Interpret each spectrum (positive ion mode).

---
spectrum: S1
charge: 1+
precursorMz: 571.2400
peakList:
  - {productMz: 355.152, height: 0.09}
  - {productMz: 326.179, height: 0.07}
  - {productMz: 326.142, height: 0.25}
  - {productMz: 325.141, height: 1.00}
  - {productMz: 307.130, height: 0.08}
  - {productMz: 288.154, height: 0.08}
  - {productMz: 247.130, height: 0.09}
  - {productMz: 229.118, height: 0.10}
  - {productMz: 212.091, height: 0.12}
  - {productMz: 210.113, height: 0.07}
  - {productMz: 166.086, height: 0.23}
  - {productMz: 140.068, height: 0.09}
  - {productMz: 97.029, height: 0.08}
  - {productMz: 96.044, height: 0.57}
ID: Unassigned. Observed at 0.8 min.

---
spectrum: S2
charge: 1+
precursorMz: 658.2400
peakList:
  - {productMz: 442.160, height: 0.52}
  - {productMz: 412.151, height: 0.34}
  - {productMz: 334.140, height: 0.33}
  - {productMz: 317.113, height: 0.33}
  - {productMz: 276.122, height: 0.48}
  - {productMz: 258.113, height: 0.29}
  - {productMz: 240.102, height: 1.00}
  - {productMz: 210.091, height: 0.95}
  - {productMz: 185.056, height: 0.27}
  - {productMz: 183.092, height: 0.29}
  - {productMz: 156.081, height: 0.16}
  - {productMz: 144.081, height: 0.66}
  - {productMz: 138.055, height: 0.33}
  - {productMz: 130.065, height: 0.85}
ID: By mass alone: 156.081 C11H10N+, 144.081 C10H10N+, 138.055 C7H8NO2+, 130.065 C9H8N+. Often a marker: 130.065 (indole methylene); isomers are possible. Observed at 0.9 min.

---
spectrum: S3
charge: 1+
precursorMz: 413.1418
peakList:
  - {productMz: 413.142, height: 1.00, ion: "C17H26NaO10+ (precursor)"}
  - {productMz: 395.092, height: 0.03}
  - {productMz: 377.083, height: 0.01}
  - {productMz: 293.146, height: 0.01}
  - {productMz: 252.092, height: 0.02}
  - {productMz: 251.137, height: 0.02}
  - {productMz: 251.089, height: 0.16, ion: "C11H16NaO5+"}
  - {productMz: 250.081, height: 0.09, ion: "C11H15NaO5+•"}
  - {productMz: 196.095, height: 0.01}
  - {productMz: 189.053, height: 0.04, ion: "C9H10NaO3+"}
  - {productMz: 185.042, height: 0.04, ion: "C6H10NaO5+"}
  - {productMz: 151.084, height: 0.02}
  - {productMz: 140.068, height: 0.01}
  - {productMz: 86.096, height: 0.01}
ID: [M+Na]+ of C17H26O10; a weak lead is COc1cc(CC(O)CO)cc(OC)c1OC1OC(CO)C(O)C(O)C1O or something close to it. Estimated probability 0.59. Observed at 0.9 min.
Chance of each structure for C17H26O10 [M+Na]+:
COc1cc(CC(O)CO)cc(OC)c1OC1OC(CO)C(O)C(O)C1O, p=0.59
other, p=0.41

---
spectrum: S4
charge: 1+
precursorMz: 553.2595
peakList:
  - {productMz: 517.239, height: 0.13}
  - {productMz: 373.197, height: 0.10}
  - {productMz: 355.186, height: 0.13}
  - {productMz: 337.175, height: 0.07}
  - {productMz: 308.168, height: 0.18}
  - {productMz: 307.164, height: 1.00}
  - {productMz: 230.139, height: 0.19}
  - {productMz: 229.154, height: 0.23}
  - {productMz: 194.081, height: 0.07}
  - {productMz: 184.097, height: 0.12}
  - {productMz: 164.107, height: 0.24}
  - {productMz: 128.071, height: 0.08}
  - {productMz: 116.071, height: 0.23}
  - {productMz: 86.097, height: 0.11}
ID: Precursor loses 2 H2O to 517.239, C6H12O6 to 373.197, C12H20O10 to 229.154. By mass alone: 116.071 C5H10NO2+, 86.097 C5H12N+. Observed at 0.9 min.

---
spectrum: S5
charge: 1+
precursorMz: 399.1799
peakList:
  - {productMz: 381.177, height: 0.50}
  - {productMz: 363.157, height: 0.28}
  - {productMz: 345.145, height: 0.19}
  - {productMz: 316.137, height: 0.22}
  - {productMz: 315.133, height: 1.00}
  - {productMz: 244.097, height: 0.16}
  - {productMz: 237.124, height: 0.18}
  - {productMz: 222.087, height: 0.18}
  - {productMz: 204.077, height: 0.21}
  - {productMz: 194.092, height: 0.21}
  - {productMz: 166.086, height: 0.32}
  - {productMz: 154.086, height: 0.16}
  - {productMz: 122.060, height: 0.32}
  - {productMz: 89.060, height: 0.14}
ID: By mass alone: 89.060 C4H9O2+. Observed at 0.9 min.

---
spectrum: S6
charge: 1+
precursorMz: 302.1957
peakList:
  - {productMz: 302.196, height: 0.60, ion: "C15H28NO5+ (precursor)"}
  - {productMz: 151.039, height: 0.05, ion: "C8H7O3+"}
  - {productMz: 139.123, height: 0.04}
  - {productMz: 128.107, height: 0.03}
  - {productMz: 123.117, height: 0.27, ion: "C9H15+"}
  - {productMz: 121.065, height: 0.04}
  - {productMz: 103.095, height: 0.05}
  - {productMz: 102.091, height: 1.00, ion: "C5H12NO+"}
  - {productMz: 89.023, height: 0.04, ion: "C3H5O3+"}
  - {productMz: 86.097, height: 0.04, ion: "C5H12N+"}
  - {productMz: 84.081, height: 0.03}
  - {productMz: 81.070, height: 0.06, ion: "C6H9+"}
  - {productMz: 62.061, height: 0.06, ion: "C2H8NO+"}
ID: [M+H]+ of C15H27NO5; best candidate, uncertain: CC1(C)CC(OC(=O)CCC(=O)O)CC(C)(C)N1CCO. Estimated probability 0.64. Observed at 0.9 min.
Chance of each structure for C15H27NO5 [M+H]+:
CC1(C)CC(OC(=O)CCC(=O)O)CC(C)(C)N1CCO, p=0.64
CC1(C)CC(O)CC(C)(C)N1CCOC(=O)CCC(=O)O, p=0.05
CCON1C(C)(C)CC(OC(=O)CCC(=O)O)CC1(C)C, p=0.04
CC(O)N1C(C)(C)CC(OC(=O)CCC(=O)O)CC1(C)C, p=0.03
other, p=0.24

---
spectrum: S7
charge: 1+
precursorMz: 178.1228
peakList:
  - {productMz: 178.123, height: 1.00, ion: "C11H16NO+ (precursor)"}
  - {productMz: 167.023, height: 0.02}
  - {productMz: 149.012, height: 0.08}
  - {productMz: 146.961, height: 0.04}
  - {productMz: 135.945, height: 0.02}
  - {productMz: 131.002, height: 0.02}
  - {productMz: 128.951, height: 0.06}
  - {productMz: 120.052, height: 0.04}
  - {productMz: 119.049, height: 0.42, ion: "C8H7O+"}
  - {productMz: 105.033, height: 0.03, ion: "C7H5O+"}
  - {productMz: 91.054, height: 0.11, ion: "C7H7+"}
  - {productMz: 73.029, height: 0.11}
  - {productMz: 58.066, height: 0.19, ion: "C3H8N+"}
  - {productMz: 55.935, height: 0.02}
ID: C11H16NO+; most likely C11H16NO as [M]+. No structure assigned. Estimated probability 0.83. Observed at 0.9 min.
Chance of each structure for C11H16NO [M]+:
trimethyl(phenacyl)azanium, C[N+](C)(C)CC(=O)c1ccccc1, p=0.52
other, p=0.48

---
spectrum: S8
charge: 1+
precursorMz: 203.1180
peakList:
  - {productMz: 203.118, height: 0.89, ion: "C12H15N2O+ (precursor)"}
  - {productMz: 187.097, height: 0.06}
  - {productMz: 169.086, height: 0.13}
  - {productMz: 141.091, height: 0.12}
  - {productMz: 138.055, height: 0.04}
  - {productMz: 126.055, height: 0.06}
  - {productMz: 125.060, height: 0.05}
  - {productMz: 122.068, height: 0.09}
  - {productMz: 121.065, height: 1.00, ion: "C8H9O+"}
  - {productMz: 109.065, height: 0.06, ion: "C7H9O+"}
  - {productMz: 99.044, height: 0.05}
  - {productMz: 86.060, height: 0.05, ion: "C4H8NO+"}
  - {productMz: 83.061, height: 0.92, ion: "C4H7N2+"}
  - {productMz: 81.070, height: 0.04, ion: "C6H9+"}
ID: Ion formula probably C12H15N2O+. Estimated probability 0.69. Observed at 0.9 min.

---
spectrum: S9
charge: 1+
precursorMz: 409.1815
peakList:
  - {productMz: 373.142, height: 0.10}
  - {productMz: 326.143, height: 0.09}
  - {productMz: 325.141, height: 0.52}
  - {productMz: 247.108, height: 0.12}
  - {productMz: 229.107, height: 0.10, ion: "C11H17O5+"}
  - {productMz: 211.096, height: 0.16, ion: "C11H15O4+"}
  - {productMz: 188.071, height: 0.12}
  - {productMz: 168.074, height: 0.13}
  - {productMz: 167.070, height: 1.00, ion: "C9H11O3+"}
  - {productMz: 166.087, height: 0.06}
  - {productMz: 156.081, height: 0.08}
  - {productMz: 96.044, height: 0.25}
  - {productMz: 86.097, height: 0.09}
  - {productMz: 85.028, height: 0.06, ion: "C4H5O2+"}
ID: Ion formula probably C19H30NaO8+. This spectrum alone may not be enough to confirm it. Estimated probability 0.54. Observed at 0.9 min.

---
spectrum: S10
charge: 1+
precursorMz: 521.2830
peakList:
  - {productMz: 467.248, height: 0.38, ion: "C22H35N4O7+"}
  - {productMz: 449.240, height: 0.25}
  - {productMz: 437.241, height: 0.46}
  - {productMz: 335.196, height: 0.40}
  - {productMz: 317.186, height: 0.31}
  - {productMz: 307.202, height: 0.79, ion: "C17H27N2O3+"}
  - {productMz: 305.185, height: 0.51}
  - {productMz: 277.191, height: 0.92, ion: "C16H25N2O2+"}
  - {productMz: 230.139, height: 1.00, ion: "C11H20NO4+"}
  - {productMz: 212.127, height: 0.61, ion: "C11H18NO3+"}
  - {productMz: 194.118, height: 0.71, ion: "C11H16NO2+"}
  - {productMz: 164.107, height: 0.79, ion: "C10H14NO+"}
  - {productMz: 133.061, height: 0.25, ion: "C4H9N2O3+"}
  - {productMz: 86.097, height: 0.62, ion: "C5H12N+"}
ID: C22H41N4O10+; most likely C22H40N4O10 as [M+H]+. No structure assigned. Likely class: Carboxylic acids and derivatives. Estimated probability 0.90. Observed at 1.0 min.

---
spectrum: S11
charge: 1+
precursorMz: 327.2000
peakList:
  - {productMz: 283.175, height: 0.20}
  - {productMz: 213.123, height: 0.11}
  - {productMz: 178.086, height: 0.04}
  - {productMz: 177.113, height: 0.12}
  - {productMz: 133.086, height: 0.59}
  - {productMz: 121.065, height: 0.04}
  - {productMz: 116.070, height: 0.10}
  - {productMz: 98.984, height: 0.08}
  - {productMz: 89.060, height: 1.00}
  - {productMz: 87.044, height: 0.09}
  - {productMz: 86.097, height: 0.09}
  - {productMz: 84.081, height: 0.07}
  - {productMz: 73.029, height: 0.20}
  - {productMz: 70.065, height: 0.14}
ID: By mass alone: 116.070 C5H10NO2+, 89.060 C4H9O2+, 87.044 C4H7O2+, 86.097 C5H12N+, 84.081 C5H10N+, 73.029 C3H5O2+, 70.065 C4H8N+. Often a marker: 89.060 (polyethylene glycol unit); isomers are possible. Observed at 1.0 min.

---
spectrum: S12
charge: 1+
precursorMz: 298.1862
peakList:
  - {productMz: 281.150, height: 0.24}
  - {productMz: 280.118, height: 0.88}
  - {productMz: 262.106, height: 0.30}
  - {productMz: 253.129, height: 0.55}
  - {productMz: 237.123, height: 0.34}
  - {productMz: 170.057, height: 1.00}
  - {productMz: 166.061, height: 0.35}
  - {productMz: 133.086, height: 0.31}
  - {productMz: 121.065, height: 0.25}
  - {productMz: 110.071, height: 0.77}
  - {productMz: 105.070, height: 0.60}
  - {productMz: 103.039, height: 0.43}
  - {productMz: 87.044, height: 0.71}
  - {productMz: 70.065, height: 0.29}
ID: Ion formula C12H28NO7+; adduct and structure open. A better scan would help confirm this. Observed at 1.0 min.

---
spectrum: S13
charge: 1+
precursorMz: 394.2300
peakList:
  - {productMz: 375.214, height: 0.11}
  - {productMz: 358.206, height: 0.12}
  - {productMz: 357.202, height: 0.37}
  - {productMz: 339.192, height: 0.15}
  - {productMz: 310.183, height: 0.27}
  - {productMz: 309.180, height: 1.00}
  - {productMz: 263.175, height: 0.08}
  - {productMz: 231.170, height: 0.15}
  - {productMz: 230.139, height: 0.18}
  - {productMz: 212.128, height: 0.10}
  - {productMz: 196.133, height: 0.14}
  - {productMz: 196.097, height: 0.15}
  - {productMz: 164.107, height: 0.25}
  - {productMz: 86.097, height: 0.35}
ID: By mass alone: 86.097 C5H12N+. Often a marker: 86.097 (leucine or isoleucine immonium); isomers are possible. Observed at 1.0 min.

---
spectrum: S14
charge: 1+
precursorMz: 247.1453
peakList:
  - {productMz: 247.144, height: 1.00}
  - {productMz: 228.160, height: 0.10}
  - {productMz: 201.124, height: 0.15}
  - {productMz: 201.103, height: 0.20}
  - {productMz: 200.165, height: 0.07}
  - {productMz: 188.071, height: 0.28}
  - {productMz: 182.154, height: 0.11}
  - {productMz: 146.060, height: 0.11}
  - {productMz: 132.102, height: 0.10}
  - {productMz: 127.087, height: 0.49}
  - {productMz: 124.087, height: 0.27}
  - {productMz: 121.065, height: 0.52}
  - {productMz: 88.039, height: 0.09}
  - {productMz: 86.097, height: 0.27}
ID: Precursor loses C2H6O to 201.103. By mass alone: 88.039 C3H6NO2+, 86.097 C5H12N+. Often a marker: 86.097 (leucine or isoleucine immonium); isomers are possible. Observed at 1.0 min.

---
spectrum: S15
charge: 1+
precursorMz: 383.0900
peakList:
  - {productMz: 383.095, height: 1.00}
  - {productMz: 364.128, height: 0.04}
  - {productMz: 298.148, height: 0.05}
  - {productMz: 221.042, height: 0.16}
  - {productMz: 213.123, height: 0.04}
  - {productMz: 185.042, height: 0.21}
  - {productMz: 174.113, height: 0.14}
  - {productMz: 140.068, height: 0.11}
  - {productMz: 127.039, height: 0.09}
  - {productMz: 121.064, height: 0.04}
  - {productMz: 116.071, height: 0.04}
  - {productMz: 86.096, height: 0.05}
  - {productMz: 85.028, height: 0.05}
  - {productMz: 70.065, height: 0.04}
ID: Tentative formulas, best first: C16H19N2O7S+ (score 0.24, explains 77%). By mass alone: 174.113 C8H16NO3+, 116.071 C5H10NO2+, 86.096 C5H12N+, 85.028 C4H5O2+, 70.065 C4H8N+. Often a marker: 86.096 (leucine or isoleucine immonium), 70.065 (proline immonium); isomers are possible. Observed at 1.0 min.

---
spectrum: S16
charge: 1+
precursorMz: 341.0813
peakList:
  - {productMz: 341.081, height: 0.65, ion: "C14H17N2O6S+ (precursor)"}
  - {productMz: 324.145, height: 0.25}
  - {productMz: 261.123, height: 1.00, ion: "C14H17N2O3+"}
  - {productMz: 197.129, height: 0.39}
  - {productMz: 153.139, height: 0.15}
  - {productMz: 146.027, height: 0.61, ion: "C5H8NO2S+"}
  - {productMz: 136.076, height: 0.58, ion: "C8H10NO+"}
  - {productMz: 121.065, height: 0.62, ion: "C8H9O+"}
  - {productMz: 114.092, height: 0.22, ion: "C6H12NO+"}
  - {productMz: 110.071, height: 0.24}
  - {productMz: 98.060, height: 0.26, ion: "C5H8NO+"}
  - {productMz: 87.044, height: 0.57, ion: "C4H7O2+"}
  - {productMz: 86.097, height: 0.14, ion: "C5H12N+"}
  - {productMz: 70.065, height: 0.91, ion: "C4H8N+"}
ID: Ion formula probably C14H17N2O6S+. A better scan would help confirm this. Estimated probability 0.71. Observed at 1.0 min.
Chance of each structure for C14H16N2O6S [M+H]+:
cyclo(Pro-sTyr), O=C1NC(Cc2ccc(OS(=O)(=O)O)cc2)C(=O)N2CCCC12, p=0.46
other, p=0.54

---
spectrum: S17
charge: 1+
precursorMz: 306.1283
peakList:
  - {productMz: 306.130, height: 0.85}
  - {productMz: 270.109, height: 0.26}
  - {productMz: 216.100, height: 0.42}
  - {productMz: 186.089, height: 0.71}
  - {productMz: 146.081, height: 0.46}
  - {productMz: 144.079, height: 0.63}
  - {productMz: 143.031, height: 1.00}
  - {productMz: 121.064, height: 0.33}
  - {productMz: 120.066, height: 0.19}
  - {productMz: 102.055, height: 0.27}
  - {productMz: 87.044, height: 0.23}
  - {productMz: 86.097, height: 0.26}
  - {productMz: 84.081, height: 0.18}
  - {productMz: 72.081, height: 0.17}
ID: By mass alone: 146.081 C6H12NO3+, 120.066 C4H10NO3+, 102.055 C4H8NO2+, 87.044 C4H7O2+, 86.097 C5H12N+, 84.081 C5H10N+, 72.081 C4H10N+. Often a marker: 86.097 (leucine or isoleucine immonium), 84.081 (lysine or pipecolate immonium); isomers are possible. Observed at 1.1 min.

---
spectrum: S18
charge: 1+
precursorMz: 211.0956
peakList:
  - {productMz: 211.092, height: 0.04}
  - {productMz: 150.063, height: 0.11}
  - {productMz: 149.060, height: 1.00, ion: "C9H9O2+"}
  - {productMz: 106.037, height: 0.04}
  - {productMz: 105.034, height: 0.55, ion: "C7H5O+"}
  - {productMz: 87.044, height: 0.03}
ID: [M+H]+ of C11H14O4; a weak lead is 2-(2-Hydroxyethoxy)ethyl benzoate, O=C(OCCOCCO)c1ccccc1 or something close to it. Likely class: Benzene and substituted derivatives. Estimated probability 0.52. Observed at 1.1 min.
Chance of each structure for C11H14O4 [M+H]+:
2-(2-Hydroxyethoxy)ethyl benzoate, O=C(OCCOCCO)c1ccccc1, p=0.44
other, p=0.56

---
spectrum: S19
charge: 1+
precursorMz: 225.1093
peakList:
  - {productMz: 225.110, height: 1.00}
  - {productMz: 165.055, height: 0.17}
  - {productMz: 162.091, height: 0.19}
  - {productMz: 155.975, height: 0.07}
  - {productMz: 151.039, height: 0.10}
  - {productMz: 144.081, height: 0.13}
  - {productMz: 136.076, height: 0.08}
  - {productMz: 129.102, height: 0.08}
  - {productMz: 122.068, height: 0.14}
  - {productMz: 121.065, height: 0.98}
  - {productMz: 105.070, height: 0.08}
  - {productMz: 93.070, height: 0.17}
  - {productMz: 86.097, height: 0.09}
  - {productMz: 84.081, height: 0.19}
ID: By mass alone: 144.081 C10H10N+, 86.097 C5H12N+, 84.081 C5H10N+. Often a marker: 84.081 (lysine or pipecolate immonium); isomers are possible. Observed at 1.1 min.

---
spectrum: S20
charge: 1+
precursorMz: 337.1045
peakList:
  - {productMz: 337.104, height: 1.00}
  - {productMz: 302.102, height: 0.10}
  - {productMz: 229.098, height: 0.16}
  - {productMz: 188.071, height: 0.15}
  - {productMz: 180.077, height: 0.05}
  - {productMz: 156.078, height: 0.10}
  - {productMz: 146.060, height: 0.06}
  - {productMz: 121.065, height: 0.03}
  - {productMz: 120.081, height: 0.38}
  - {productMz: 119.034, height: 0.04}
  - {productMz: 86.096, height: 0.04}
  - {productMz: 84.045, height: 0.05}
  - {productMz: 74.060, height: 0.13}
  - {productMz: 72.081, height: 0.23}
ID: By mass alone: 120.081 C8H10N+, 86.096 C5H12N+, 84.045 C4H6NO+, 74.060 C3H8NO+, 72.081 C4H10N+. Often a marker: 120.081 (phenylalanine immonium); isomers are possible. Observed at 1.1 min.

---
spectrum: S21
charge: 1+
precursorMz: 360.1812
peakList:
  - {productMz: 240.107, height: 0.14}
  - {productMz: 239.103, height: 0.82}
  - {productMz: 214.071, height: 0.34, ion: "C9H12NO5+"}
  - {productMz: 186.076, height: 0.17, ion: "C8H12NO4+"}
  - {productMz: 184.043, height: 0.23}
  - {productMz: 168.066, height: 0.27, ion: "C8H10NO3+"}
  - {productMz: 163.075, height: 1.00, ion: "C10H11O2+"}
  - {productMz: 144.066, height: 0.65, ion: "C6H10NO3+"}
  - {productMz: 130.050, height: 0.17, ion: "C5H8NO3+"}
  - {productMz: 126.055, height: 0.55, ion: "C6H8NO2+"}
  - {productMz: 105.033, height: 0.31, ion: "C7H5O+"}
  - {productMz: 86.097, height: 0.23, ion: "C5H12N+"}
  - {productMz: 84.045, height: 0.52, ion: "C4H6NO+"}
  - {productMz: 72.081, height: 0.26, ion: "C4H10N+"}
ID: Ion formula probably C20H26NO5+. A better scan would help confirm this. Estimated probability 0.84. Observed at 1.2 min.

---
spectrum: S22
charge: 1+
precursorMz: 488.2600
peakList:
  - {productMz: 452.239, height: 0.63, ion: "C22H34N3O7+"}
  - {productMz: 405.222, height: 0.19}
  - {productMz: 404.218, height: 0.55, ion: "C21H30N3O5+"}
  - {productMz: 339.155, height: 0.17, ion: "C16H23N2O6+"}
  - {productMz: 309.181, height: 0.46, ion: "C16H25N2O4+"}
  - {productMz: 291.170, height: 0.25, ion: "C16H23N2O3+"}
  - {productMz: 261.160, height: 0.38, ion: "C15H21N2O2+"}
  - {productMz: 230.139, height: 1.00, ion: "C11H20NO4+"}
  - {productMz: 213.123, height: 0.65, ion: "C10H17N2O3+"}
  - {productMz: 212.128, height: 0.36, ion: "C11H18NO3+"}
  - {productMz: 194.118, height: 0.23, ion: "C11H16NO2+"}
  - {productMz: 164.107, height: 0.25, ion: "C10H14NO+"}
  - {productMz: 140.068, height: 0.21}
  - {productMz: 70.065, height: 0.35, ion: "C4H8N+"}
ID: C22H38N3O9+; most likely C22H37N3O9 as [M+H]+. No structure assigned. Estimated probability 0.81. Observed at 1.2 min.
Chance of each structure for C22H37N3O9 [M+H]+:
CC(C)CC(NCC(=O)C(O)C(O)C(O)CO)C(=O)N1CCCC1C(=O)N1CCCC1C(=O)O (in silico), p=0.09
CCC(C)C(NCC(=O)C(O)C(O)C(O)CO)C(=O)N1CCCC1C(=O)N1CCCC1C(=O)O (in silico), p=0.05
other, p=0.86

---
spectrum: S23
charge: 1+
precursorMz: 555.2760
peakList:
  - {productMz: 375.213, height: 0.12}
  - {productMz: 357.202, height: 0.13}
  - {productMz: 339.192, height: 0.27, ion: "C17H27N2O5+"}
  - {productMz: 310.183, height: 0.17}
  - {productMz: 309.180, height: 1.00, ion: "C16H25N2O4+"}
  - {productMz: 231.170, height: 0.19, ion: "C11H23N2O3+"}
  - {productMz: 216.123, height: 0.08}
  - {productMz: 210.112, height: 0.14, ion: "C11H16NO3+"}
  - {productMz: 182.118, height: 0.27, ion: "C10H16NO2+"}
  - {productMz: 164.107, height: 0.08, ion: "C10H14NO+"}
  - {productMz: 159.089, height: 0.07}
  - {productMz: 150.091, height: 0.33, ion: "C9H12NO+"}
  - {productMz: 91.039, height: 0.06, ion: "C3H7O3+"}
  - {productMz: 72.081, height: 0.29, ion: "C4H10N+"}
ID: Ion formula probably C24H39N6O9+. This spectrum alone may not be enough to confirm it. Estimated probability 0.54. Observed at 1.2 min.

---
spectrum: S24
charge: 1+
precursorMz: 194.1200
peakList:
  - {productMz: 194.118, height: 1.00, ion: "C11H16NO2+ (precursor)"}
  - {productMz: 177.007, height: 0.04}
  - {productMz: 164.984, height: 0.04}
  - {productMz: 149.084, height: 0.05}
  - {productMz: 149.060, height: 0.04, ion: "C9H9O2+"}
  - {productMz: 149.012, height: 0.11}
  - {productMz: 136.047, height: 0.05}
  - {productMz: 135.044, height: 0.41, ion: "C8H7O2+"}
  - {productMz: 133.086, height: 0.19}
  - {productMz: 107.070, height: 0.05}
  - {productMz: 105.070, height: 0.06, ion: "C8H9+"}
  - {productMz: 89.060, height: 0.80}
  - {productMz: 87.044, height: 0.06, ion: "C4H7O2+"}
  - {productMz: 58.066, height: 0.15, ion: "C3H8N+"}
ID: C11H16NO2+; most likely C11H15NO2 as [M+H]+. No structure assigned. Estimated probability 0.85. Observed at 1.2 min.

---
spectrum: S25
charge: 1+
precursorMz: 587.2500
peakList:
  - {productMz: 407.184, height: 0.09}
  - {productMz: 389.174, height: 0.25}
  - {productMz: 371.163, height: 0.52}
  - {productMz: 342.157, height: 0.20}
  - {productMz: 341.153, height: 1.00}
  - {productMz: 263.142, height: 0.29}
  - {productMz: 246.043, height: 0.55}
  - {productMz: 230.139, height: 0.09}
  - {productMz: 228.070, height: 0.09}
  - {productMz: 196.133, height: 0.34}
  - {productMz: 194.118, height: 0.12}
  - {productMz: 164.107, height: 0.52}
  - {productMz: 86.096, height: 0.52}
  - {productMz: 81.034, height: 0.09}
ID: By mass alone: 86.096 C5H12N+, 81.034 C5H5O+. Often a marker: 86.096 (leucine or isoleucine immonium); isomers are possible. Observed at 1.2 min.

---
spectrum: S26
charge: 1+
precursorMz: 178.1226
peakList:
  - {productMz: 178.123, height: 1.00, ion: "C11H16NO+ (precursor)"}
  - {productMz: 149.012, height: 0.07}
  - {productMz: 146.961, height: 0.04}
  - {productMz: 136.076, height: 0.04, ion: "C8H10NO+"}
  - {productMz: 135.945, height: 0.03}
  - {productMz: 131.001, height: 0.03}
  - {productMz: 128.951, height: 0.06}
  - {productMz: 120.052, height: 0.04}
  - {productMz: 119.049, height: 0.44, ion: "C8H7O+"}
  - {productMz: 105.070, height: 0.02, ion: "C8H9+"}
  - {productMz: 105.033, height: 0.03, ion: "C7H5O+"}
  - {productMz: 91.054, height: 0.10, ion: "C7H7+"}
  - {productMz: 73.029, height: 0.09}
  - {productMz: 58.066, height: 0.19, ion: "C3H8N+"}
ID: [M]+ of C11H16NO; a weak lead is trimethyl(phenacyl)azanium, C[N+](C)(C)CC(=O)c1ccccc1 or something close to it. Estimated probability 0.51. Observed at 1.3 min.
Chance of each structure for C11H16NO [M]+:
trimethyl(phenacyl)azanium, C[N+](C)(C)CC(=O)c1ccccc1, p=0.26
other, p=0.74

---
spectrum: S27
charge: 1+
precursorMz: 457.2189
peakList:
  - {productMz: 422.202, height: 0.19}
  - {productMz: 421.197, height: 0.35, ion: "C21H29N2O7+"}
  - {productMz: 403.186, height: 0.22, ion: "C21H27N2O6+"}
  - {productMz: 374.180, height: 0.22}
  - {productMz: 373.176, height: 1.00, ion: "C20H25N2O5+"}
  - {productMz: 295.164, height: 0.18, ion: "C15H23N2O4+"}
  - {productMz: 260.092, height: 0.10}
  - {productMz: 214.087, height: 0.14, ion: "C13H12NO2+"}
  - {productMz: 210.113, height: 0.09, ion: "C11H16NO3+"}
  - {productMz: 164.107, height: 0.23, ion: "C10H14NO+"}
  - {productMz: 140.068, height: 0.09}
  - {productMz: 138.055, height: 0.09, ion: "C7H8NO2+"}
  - {productMz: 136.076, height: 0.38, ion: "C8H10NO+"}
  - {productMz: 86.097, height: 0.47, ion: "C5H12N+"}
ID: C21H33N2O9+; most likely C21H32N2O9 as [M+H]+. No structure assigned. Estimated probability 0.77. Observed at 1.3 min.

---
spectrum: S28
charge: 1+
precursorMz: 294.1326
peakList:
  - {productMz: 294.133, height: 0.53, ion: "C15H20NO5+ (precursor)"}
  - {productMz: 277.120, height: 0.30}
  - {productMz: 276.121, height: 0.47}
  - {productMz: 275.168, height: 0.23}
  - {productMz: 257.159, height: 0.43}
  - {productMz: 249.125, height: 0.37}
  - {productMz: 248.128, height: 0.64, ion: "C14H18NO3+"}
  - {productMz: 209.137, height: 0.25}
  - {productMz: 145.073, height: 0.35}
  - {productMz: 132.081, height: 0.24, ion: "C9H10N+"}
  - {productMz: 121.065, height: 0.32, ion: "C8H9O+"}
  - {productMz: 120.081, height: 0.42, ion: "C8H10N+"}
  - {productMz: 86.097, height: 1.00, ion: "C5H12N+"}
  - {productMz: 70.065, height: 0.44, ion: "C4H8N+"}
ID: Ion formula probably C15H20NO5+. Estimated probability 0.68. Observed at 1.3 min.

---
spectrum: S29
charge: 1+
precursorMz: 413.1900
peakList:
  - {productMz: 413.190, height: 1.00, ion: "C17H30N2NaO8+ (precursor)"}
  - {productMz: 377.168, height: 0.19}
  - {productMz: 316.136, height: 0.12, ion: "C12H23NNaO7+"}
  - {productMz: 293.147, height: 0.21, ion: "C13H22N2NaO4+"}
  - {productMz: 270.130, height: 0.14, ion: "C11H21NNaO5+"}
  - {productMz: 251.137, height: 0.38, ion: "C11H20N2NaO3+"}
  - {productMz: 234.110, height: 0.05, ion: "C11H17NNaO3+"}
  - {productMz: 201.060, height: 0.08, ion: "C5H13O8+"}
  - {productMz: 196.094, height: 0.15, ion: "C8H15NNaO3+"}
  - {productMz: 154.084, height: 0.06, ion: "C6H13NNaO2+"}
  - {productMz: 143.031, height: 0.06, ion: "C4H8NaO4+"}
  - {productMz: 138.052, height: 0.22, ion: "C5H9NNaO2+"}
  - {productMz: 121.065, height: 0.05, ion: "C8H9O+"}
  - {productMz: 70.065, height: 0.07, ion: "C4H8N+"}
ID: Ion formula probably C17H30N2NaO8+. Estimated probability 0.56. Observed at 1.4 min.

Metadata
Sample origin: Homo sapiens
MS platform: Q Exactive
Material: feces
Method: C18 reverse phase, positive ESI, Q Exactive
Time: day 9
Extract: ethanol-water (9:1)
